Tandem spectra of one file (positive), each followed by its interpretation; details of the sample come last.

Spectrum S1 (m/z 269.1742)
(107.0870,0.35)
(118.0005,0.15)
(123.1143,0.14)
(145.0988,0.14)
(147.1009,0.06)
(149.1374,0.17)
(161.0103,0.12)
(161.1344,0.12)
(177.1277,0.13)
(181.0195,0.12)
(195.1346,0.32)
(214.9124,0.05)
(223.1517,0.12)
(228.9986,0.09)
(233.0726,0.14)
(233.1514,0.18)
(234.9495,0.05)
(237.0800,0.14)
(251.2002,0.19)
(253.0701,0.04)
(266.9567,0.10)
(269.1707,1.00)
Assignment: Mass differences fit 2 H2O to 233.1514, C6H10O4 to 123.1143. Fragments with one fitting formula: 107.0870 C8H11+. Retention 4.0 min.

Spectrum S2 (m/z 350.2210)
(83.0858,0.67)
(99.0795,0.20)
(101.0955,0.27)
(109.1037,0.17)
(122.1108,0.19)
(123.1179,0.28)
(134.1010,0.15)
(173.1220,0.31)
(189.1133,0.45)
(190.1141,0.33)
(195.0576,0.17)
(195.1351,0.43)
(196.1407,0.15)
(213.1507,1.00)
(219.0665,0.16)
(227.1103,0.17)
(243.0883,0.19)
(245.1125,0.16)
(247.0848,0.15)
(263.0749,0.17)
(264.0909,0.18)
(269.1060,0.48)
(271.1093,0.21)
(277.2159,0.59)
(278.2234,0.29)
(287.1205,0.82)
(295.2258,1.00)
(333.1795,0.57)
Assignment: Fragments with one fitting formula: 123.1179 C9H15+, 83.0858 C6H11+. Retention 4.2 min.

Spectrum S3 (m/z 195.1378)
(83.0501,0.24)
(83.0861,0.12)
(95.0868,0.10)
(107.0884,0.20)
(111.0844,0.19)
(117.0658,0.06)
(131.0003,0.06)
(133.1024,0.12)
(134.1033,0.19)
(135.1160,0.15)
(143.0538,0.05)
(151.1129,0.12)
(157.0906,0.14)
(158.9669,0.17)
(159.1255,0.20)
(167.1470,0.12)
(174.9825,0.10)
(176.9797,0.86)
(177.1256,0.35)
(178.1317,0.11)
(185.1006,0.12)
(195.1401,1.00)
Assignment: The ion is C12H19O2+. Retention 4.2 min.

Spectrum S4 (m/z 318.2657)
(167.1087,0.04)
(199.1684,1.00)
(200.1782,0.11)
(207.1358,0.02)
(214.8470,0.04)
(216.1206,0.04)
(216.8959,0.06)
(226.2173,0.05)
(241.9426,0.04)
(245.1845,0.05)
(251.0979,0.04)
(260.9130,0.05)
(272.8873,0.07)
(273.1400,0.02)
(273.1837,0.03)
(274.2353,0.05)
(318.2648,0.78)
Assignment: Formula candidates: C17H36NO4+ 0.32. Retention 4.3 min.

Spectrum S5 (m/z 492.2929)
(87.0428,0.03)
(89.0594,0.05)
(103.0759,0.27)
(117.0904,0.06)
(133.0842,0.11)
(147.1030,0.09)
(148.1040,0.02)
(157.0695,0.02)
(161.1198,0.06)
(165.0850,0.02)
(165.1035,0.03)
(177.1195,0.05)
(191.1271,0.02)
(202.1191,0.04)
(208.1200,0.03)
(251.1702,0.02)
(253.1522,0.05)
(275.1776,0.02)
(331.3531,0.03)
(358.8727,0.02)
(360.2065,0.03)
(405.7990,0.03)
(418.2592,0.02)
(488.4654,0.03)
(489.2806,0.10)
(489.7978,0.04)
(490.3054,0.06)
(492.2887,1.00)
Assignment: Fragments with one fitting formula: 89.0594 C4H9O2+, 87.0428 C4H7O2+. Retention 4.4 min.

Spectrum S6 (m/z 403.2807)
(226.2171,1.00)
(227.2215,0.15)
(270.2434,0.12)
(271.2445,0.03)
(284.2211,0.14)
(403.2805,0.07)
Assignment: Best ion formula, uncertain: C20H39N2O6+. (p = 0.67). Retention 4.5 min.
Possible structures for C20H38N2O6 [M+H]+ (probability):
  CCCCCCCCCCCC(=O)N(CCO)CCN(CC(=O)O)CC(=O)O: 0.28
  CCCCCCCCCCCC(=O)NCCN(CCOCC(=O)O)CC(=O)O: 0.10
  other: 0.62
Peak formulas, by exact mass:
  226.2171 C14H28NO+
  270.2434 C16H32NO2+
  284.2211 C16H30NO3+
  403.2805 precursor

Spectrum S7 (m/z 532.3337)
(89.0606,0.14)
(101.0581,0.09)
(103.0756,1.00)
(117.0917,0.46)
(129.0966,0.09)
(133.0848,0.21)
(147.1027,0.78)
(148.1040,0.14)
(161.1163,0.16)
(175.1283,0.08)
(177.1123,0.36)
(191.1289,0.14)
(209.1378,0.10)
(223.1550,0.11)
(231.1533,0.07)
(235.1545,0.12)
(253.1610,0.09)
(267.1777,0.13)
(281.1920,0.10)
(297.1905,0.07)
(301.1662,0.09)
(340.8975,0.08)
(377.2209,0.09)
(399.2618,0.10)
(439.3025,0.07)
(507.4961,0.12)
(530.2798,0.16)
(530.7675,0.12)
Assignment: Fragments with one fitting formula: 89.0606 C4H9O2+. Formula candidates: C27H50NO7S+ 0.12. Retention 4.7 min.

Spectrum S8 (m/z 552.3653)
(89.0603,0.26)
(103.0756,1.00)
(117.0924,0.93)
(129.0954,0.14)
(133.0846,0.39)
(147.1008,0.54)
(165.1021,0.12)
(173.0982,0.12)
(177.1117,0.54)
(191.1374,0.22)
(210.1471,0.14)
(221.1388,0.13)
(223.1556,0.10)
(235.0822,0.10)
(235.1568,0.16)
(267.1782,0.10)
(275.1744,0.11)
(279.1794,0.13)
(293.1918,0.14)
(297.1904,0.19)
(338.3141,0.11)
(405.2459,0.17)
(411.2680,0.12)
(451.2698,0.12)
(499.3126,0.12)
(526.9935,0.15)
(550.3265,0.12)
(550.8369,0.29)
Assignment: Fragments with one fitting formula: 89.0603 C4H9O2+. Retention 4.7 min.

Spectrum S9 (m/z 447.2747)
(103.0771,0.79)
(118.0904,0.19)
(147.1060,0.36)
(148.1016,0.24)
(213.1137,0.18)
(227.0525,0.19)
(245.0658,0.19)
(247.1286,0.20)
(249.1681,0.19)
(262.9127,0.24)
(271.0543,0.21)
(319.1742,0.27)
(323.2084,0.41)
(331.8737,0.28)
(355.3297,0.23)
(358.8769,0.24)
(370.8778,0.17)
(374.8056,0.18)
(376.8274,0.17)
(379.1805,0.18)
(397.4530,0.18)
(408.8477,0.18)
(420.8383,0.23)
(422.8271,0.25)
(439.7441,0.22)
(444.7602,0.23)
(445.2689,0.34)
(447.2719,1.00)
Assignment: Fragments with one fitting formula: 103.0771 C5H11O2+. Retention 5.2 min.

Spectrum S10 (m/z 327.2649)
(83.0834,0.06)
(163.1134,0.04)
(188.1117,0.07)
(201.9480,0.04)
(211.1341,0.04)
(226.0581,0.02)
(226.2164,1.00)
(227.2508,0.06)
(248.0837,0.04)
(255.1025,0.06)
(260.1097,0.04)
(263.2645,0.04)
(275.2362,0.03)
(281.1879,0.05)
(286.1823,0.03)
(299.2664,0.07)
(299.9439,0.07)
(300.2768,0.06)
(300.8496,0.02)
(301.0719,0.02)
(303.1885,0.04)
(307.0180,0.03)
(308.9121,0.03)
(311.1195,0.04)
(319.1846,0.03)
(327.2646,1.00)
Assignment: Best ion formula, uncertain: C18H35N2O3+. (p = 0.58). Retention 5.5 min.
Peak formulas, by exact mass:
  226.2164 C14H28NO+
  227.2508 C14H31N2+
  299.2664 C17H35N2O2+ (CO lost)
  327.2646 precursor

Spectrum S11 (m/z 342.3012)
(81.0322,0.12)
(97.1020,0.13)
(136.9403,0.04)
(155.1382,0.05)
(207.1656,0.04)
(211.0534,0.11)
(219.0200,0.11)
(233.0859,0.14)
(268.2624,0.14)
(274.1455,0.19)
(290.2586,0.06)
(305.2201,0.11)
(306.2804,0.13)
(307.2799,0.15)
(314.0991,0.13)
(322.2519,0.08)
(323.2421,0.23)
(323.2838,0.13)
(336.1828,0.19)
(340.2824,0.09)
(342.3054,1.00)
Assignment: Mass differences fit 2 H2O to 306.2804. Fragments with one fitting formula: 97.1020 C7H13+. Retention 5.6 min.

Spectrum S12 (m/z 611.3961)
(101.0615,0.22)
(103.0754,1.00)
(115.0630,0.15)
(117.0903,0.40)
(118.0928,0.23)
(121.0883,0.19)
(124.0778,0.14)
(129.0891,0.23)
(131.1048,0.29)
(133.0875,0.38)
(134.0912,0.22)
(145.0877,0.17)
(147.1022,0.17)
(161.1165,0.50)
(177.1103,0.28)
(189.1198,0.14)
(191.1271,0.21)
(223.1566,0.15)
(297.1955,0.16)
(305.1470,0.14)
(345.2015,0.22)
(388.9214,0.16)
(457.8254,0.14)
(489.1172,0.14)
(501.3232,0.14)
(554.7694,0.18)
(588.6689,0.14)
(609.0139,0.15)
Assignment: Fragments with one fitting formula: 101.0615 C5H9O2+. Retention 5.7 min.

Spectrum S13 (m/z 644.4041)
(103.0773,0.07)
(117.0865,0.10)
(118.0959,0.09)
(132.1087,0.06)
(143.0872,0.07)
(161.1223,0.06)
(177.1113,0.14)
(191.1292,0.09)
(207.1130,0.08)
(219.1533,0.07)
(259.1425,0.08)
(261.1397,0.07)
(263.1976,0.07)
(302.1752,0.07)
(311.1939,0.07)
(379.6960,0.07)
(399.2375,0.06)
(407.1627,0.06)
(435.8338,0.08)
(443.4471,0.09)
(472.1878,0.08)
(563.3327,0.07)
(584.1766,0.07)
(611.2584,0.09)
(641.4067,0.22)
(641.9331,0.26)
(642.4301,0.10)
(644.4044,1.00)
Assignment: Fragments with one fitting formula: 118.0959 C4H12N3O+, 103.0773 C5H11O2+. Retention 5.7 min.

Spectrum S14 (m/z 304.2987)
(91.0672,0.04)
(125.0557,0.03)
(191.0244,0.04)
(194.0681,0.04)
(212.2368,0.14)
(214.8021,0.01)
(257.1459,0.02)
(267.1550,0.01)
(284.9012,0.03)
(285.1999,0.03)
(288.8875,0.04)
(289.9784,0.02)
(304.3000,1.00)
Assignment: [M]+ of C21H38N; a weak lead is Benzododecinium, CCCCCCCCCCCC[N+](C)(C)Cc1ccccc1 or something close to it. Retention 5.7 min.

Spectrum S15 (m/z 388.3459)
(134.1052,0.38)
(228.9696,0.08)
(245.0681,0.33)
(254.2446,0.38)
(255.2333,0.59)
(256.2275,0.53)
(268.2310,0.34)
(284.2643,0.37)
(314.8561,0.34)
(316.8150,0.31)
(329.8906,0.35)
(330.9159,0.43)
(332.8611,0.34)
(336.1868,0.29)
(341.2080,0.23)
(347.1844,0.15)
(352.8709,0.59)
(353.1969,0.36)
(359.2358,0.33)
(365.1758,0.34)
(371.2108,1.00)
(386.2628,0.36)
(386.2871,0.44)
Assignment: Best ion formula, uncertain: C22H46NO4+. A better scan would help confirm this. Some main peaks are unassigned, so the spectrum may be mixed. Retention 5.9 min.

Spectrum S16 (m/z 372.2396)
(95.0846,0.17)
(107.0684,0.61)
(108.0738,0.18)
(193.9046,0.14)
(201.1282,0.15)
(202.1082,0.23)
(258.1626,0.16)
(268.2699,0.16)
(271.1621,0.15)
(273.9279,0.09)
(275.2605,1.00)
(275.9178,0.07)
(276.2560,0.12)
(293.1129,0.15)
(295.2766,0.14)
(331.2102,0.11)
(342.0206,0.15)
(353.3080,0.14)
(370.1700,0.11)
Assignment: Best ion formula, uncertain: C16H38NO6S+. A better scan would help confirm this. (p = 0.79). Retention 6.0 min.
Peak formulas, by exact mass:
  95.0846 C7H11+
  201.1282 C14H17O+
  202.1082 C9H16NO4+
  275.2605 C16H35O3+ (H3NO3S lost)
  276.2560 C15H34NO3+ (CH4O3S lost)

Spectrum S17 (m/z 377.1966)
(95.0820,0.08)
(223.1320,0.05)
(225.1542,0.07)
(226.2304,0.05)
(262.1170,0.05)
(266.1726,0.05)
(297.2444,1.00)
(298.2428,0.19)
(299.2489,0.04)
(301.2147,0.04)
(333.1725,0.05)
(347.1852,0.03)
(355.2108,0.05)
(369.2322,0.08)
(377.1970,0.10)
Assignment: C16H34NaO6S+; most likely C16H34O6S as [M+Na]+. No structure assigned. Some main peaks are unassigned, so the spectrum may be mixed. Retention 6.0 min.

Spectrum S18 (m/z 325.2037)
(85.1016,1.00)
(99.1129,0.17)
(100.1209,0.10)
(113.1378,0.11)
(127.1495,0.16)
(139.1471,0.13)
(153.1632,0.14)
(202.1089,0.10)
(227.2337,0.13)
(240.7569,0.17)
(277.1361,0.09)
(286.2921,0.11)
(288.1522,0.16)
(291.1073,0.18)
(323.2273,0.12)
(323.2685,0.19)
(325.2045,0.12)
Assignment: Fragments with one fitting formula: 153.1632 C11H21+, 139.1471 C10H19+, 127.1495 C9H19+, 85.1016 C6H13+. Formula candidates: C19H25N4O+ 0.08. Retention 6.0 min.

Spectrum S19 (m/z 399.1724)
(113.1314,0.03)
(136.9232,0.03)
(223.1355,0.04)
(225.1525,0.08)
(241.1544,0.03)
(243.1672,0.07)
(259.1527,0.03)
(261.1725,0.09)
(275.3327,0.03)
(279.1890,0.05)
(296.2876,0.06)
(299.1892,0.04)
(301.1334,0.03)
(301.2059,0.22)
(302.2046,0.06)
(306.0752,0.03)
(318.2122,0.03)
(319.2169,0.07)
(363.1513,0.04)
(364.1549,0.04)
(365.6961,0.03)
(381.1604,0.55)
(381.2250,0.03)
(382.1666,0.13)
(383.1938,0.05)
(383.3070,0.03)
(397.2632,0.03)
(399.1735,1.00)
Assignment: Mass differences fit H2O to 381.1604, SO3 to 319.2169. Retention 6.0 min.

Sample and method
Organism or sample type: Homo sapiens
Acquired on: maXis
Study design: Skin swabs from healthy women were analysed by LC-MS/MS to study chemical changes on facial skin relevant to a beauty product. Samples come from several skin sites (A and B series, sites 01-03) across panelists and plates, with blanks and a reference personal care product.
Sample metadata: extract: ethanol-water 1:1; method: C18 reverse phase, ESI positive, maXis; material: facial skin swab; clinical group: healthy
Data set: Shiseido skin samples
MassIVE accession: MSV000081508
